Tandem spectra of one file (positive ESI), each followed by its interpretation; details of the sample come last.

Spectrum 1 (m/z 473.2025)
456.1950: 61, 455.1916: 225 "C23H27N4O6+ loss of H2O", 412.1497: 63 "C21H22N3O6+ loss of C2H7NO", 387.1372: 44, 386.1342: 208 "C19H20N3O6+ loss of C4H9NO", 368.1235: 42 "C19H18N3O5+", 117.0706: 61, 116.0702: 999 "C5H10NO2+",
88.0770: 407
Annotation: Ion C23H29N4O7+, likely [M+H]+ of C23H28N4O7; structure open.
Chance of each structure for C23H28N4O7 [M+H]+: COC(=O)CNCCNc1ccc(NCCNCCO)c2c1C(=O)c1c(O)ccc(O)c1C2=O (in silico), p=0.09; O=C(O)CNCCCNc1ccc(NCCNCCO)c2c1C(=O)c1c(O)ccc(O)c1C2=O (in silico), p=0.08; not listed, p=0.83

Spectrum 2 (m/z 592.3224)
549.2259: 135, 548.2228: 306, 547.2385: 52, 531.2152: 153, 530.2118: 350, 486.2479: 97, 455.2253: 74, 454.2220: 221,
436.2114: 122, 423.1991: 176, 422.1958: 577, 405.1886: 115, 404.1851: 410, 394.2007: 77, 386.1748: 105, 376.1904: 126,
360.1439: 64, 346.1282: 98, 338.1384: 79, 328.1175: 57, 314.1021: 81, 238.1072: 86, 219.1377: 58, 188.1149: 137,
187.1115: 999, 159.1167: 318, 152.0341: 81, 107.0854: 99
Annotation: Ion C30H46N3O9+, likely [M+NH4]+ of C30H42N2O9; structure open.

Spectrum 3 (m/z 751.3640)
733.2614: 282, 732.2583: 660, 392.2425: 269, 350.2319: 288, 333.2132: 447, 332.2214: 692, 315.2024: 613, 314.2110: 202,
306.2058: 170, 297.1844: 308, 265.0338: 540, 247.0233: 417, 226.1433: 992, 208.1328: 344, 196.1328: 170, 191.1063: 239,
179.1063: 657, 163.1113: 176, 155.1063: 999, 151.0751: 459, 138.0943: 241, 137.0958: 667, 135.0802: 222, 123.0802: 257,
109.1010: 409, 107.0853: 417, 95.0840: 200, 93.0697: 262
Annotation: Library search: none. Formula candidates: C37H55N2O14+ 0.10. Fragments with one fitting formula: 163.1113 C11H15O+, 155.1063 C9H15O2+, 137.0958 C9H13O+, 135.0802 C9H11O+, 123.0802 C8H11O+, 109.1010 C8H13+, 107.0853 C8H11+, 93.0697 C7H9+.

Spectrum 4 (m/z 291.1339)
273.1233: 50 "C15H17N2O3+ loss of H2O", 219.0763: 345 "C11H11N2O3+ loss of C4H8O", 202.0691: 112, 201.0657: 999 "C11H9N2O2+ loss of C4H10O2"
Annotation: Ion C15H19N2O4+, likely [M+H]+ of C15H18N2O4; structure open.
Chance of each structure for C15H18N2O4 [M+H]+: Cc1c(C(=O)O)c(=O)n(-c2ccccc2)n1CC(C)(C)O, p=0.11; CCOC(=O)c1cnc2ccc(OC)cc2c1NCCO, p=0.03; not listed, p=0.86

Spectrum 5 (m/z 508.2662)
395.1537: 225, 394.1502: 999 "C20H20N5O4+"
Annotation: Ion formula probably C26H34N7O4+.
Chance of each structure for C26H33N7O4 [M+H]+: COc1cc(C(=O)NC2CCN(C)CC2)ccc1Nc1ncc2c(n1)n(C1CCCC1)c(=O)c(=O)n2C, p=0.20; not listed, p=0.80

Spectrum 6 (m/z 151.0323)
125.0230: 66, 124.0214: 999 "C6H6NS+ loss of HCN", 109.0095: 400 "C6H5S+ loss of CH2N2", 92.0500: 325 "C6H6N+ loss of CHNS"
Annotation: [M+H]+ of C7H6N2S; best candidate, uncertain: 2-Aminobenzothiazole, Nc1nc2ccccc2s1. This spectrum alone may not be enough to confirm it.
Chance of each structure for C7H6N2S [M+H]+: 2-Aminobenzothiazole, Nc1nc2ccccc2s1, p=0.62; not listed, p=0.38

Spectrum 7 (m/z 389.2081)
373.1840: 244, 372.1811: 999 "C22H22N5O+ loss of NH3", 332.1498: 41 "C19H18N5O+ loss of C3H7N"
Annotation: Ion formula probably C22H25N6O+.

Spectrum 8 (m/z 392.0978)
171.1186: 71, 170.1173: 349 "C9H16NO2+", 153.1072: 203, 152.1067: 999 "C9H14NO+"
Annotation: Likely Tiotropium, C[N+]1(C)C2CC(OC(=O)C(O)(c3cccs3)c3cccs3)CC1C1OC12 (C19H22NO4S2, [M]+). Class: Oxazinanes.
Chance of each structure: Tiotropium, C[N+]1(C)C2CC(OC(=O)C(O)(c3cccs3)c3cccs3)CC1C1OC12 as [M]+, p=0.71; CN1C2CC(OC(=O)C(O)(c3cccs3)c3cccs3)CC1C1OC1C2 as [M+H]+, p=0.07; C[N+]1(C)C2CC(=O)C1CC(OC(=O)C(O)(c1cccs1)c1cccs1)C2 as [M]+, p=0.03; CN1C2CC(COC(=O)C(O)(c3cccs3)c3cccs3)CC1C1OC12 as [M+H]+, p=0.03; not listed, p=0.16

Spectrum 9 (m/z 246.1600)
218.1290: 241 "C12H16N3O+ loss of C2H4", 201.1213: 48, 200.1181: 691 "C12H14N3+ loss of C2H6O", 186.9117: 63, 175.1058: 140, 174.1046: 999 "C12H14O+•", 172.0868: 154 "C10H10N3+ loss of C4H10O", 165.0480: 210,
164.9241: 183, 133.0634: 208 "C7H7N3+•", 84.0809: 153 "C5H10N+"
Annotation: Ion formula probably C14H20N3O+.

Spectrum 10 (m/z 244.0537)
160.0502: 59 "C8H6N3O+ loss of C4H4S", 144.9271: 135, 135.0437: 103, 128.9532: 62, 111.9930: 51, 110.9896: 999 "C5H3OS+"
Annotation: Ion C12H10N3OS+, likely [M+H]+ of C12H9N3OS; structure open.

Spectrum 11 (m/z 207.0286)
190.0216: 74, 189.0180: 999, 164.9204: 65, 164.0786: 64, 163.0726: 968, 161.0231: 287 "C9H5O3+ loss of CH2O2", 149.0592: 125, 128.9532: 150,
115.0752: 49, 107.0488: 44 "C7H7O+ loss of C3O4", 105.0335: 281 "C7H5O+", 100.0756: 51, 91.0541: 178 "C7H7+", 90.0912: 78, 88.9778: 46
Annotation: Ion C10H7O5+, likely [M+H]+ of C10H6O5; structure open.
Chance of each structure for C10H6O5 [M+H]+: 7-Hydroxycoumarin-3-carboxylic acid, O=C(O)c1cc2ccc(O)cc2oc1=O, p=0.11; 6-hydroxy-2-oxochromene-3-carboxylic acid, O=C(O)c1cc2cc(O)ccc2oc1=O, p=0.04; not listed, p=0.85

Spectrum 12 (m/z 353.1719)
295.1277: 184, 294.1234: 999 "C17H16N3O2+ loss of CH5N3", 218.1036: 236 "C10H12N5O+", 201.0772: 55 "C10H9N4O+", 160.0554: 98, 159.0553: 980 "C9H7N2O+", 136.0758: 41 "C8H10NO+", 133.0761: 41 "C8H9N2+",
99.0666: 465
Annotation: Ion C18H21N6O2+, likely [M+H]+ of C18H20N6O2; structure open.
Chance of each structure for C18H20N6O2 [M+H]+: CC(=O)c1ccc(NC(=O)Nc2ccc(C(C)=NN=C(N)N)cc2)cc1, p=0.34; not listed, p=0.66

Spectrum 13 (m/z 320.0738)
304.0753: 40, 303.0707: 209 "C19H13NOS+•", 302.0584: 165, 293.0822: 180, 292.0788: 999 "C18H14NOS+ loss of CO", 291.0710: 205 "C18H13NOS+•", 276.0904: 176
Annotation: Ion formula probably C19H14NO2S+.

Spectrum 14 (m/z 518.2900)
502.2862: 66, 501.2832: 354, 500.2796: 999 "C32H38NO4+ loss of H2O", 483.2727: 59, 482.2690: 195 "C32H36NO3+ loss of 2 H2O", 464.2582: 51 "C32H34NO2+ loss of 3 H2O", 284.1720: 175, 281.1730: 40,
280.1696: 181 "C19H22NO+", 266.1541: 46 "C18H20NO+", 233.1172: 123 "C14H17O3+", 189.1276: 119 "C13H17O+", 172.1172: 52, 171.1148: 378
Annotation: Ion C32H40NO5+, likely [M+H]+ of C32H39NO5; structure open.
Chance of each structure for C32H39NO5 [M+H]+: Paspalitrem B, CC(C)(O)C=Cc1ccc2[nH]c3c(c2c1)CC1CCC2(O)C4=CC(=O)C5OC4(CCC2(C)C31C)OC5(C)C, p=0.15; not listed, p=0.85

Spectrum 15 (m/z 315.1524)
298.1502: 50, 285.1377: 50, 284.1345: 259 "C17H20N2S+•", 271.0982: 41, 270.0949: 218 "C16H16NOS+ loss of C2H7N", 267.1860: 106 "C18H23N2+ loss of OS", 253.0923: 173 "C16H15NS+•", 240.0844: 60 "C15H14NS+ loss of C3H9NO",
228.0481: 42 "C13H10NOS+ loss of C5H13N", 212.0531: 70 "C13H10NS+", 199.0457: 149 "C12H9NS+•", 198.0375: 226 "C12H8NS+", 101.1125: 67, 100.1123: 999 "C6H14N+"
Annotation: Ion C18H23N2OS+, likely [M+H]+ of C18H22N2OS; structure open. Class: Benzothiazines.
Chance of each structure for C18H22N2OS [M+H]+: O-desmethyllevomepromazine, CC(CN(C)C)CN1c2ccccc2Sc2ccc(O)cc21, p=0.15; CC(CN(C)C)CN1c2ccccc2[S+]([O-])c2ccccc21, p=0.07; 10-[3-(dimethylamino)-2-methylpropyl]phenothiazin-3-ol, CC(CN(C)C)CN1c2ccccc2Sc2cc(O)ccc21, p=0.05; CN(C)CCCCN1c2ccccc2S(=O)c2ccccc21 (in silico), p=0.04; not listed, p=0.69
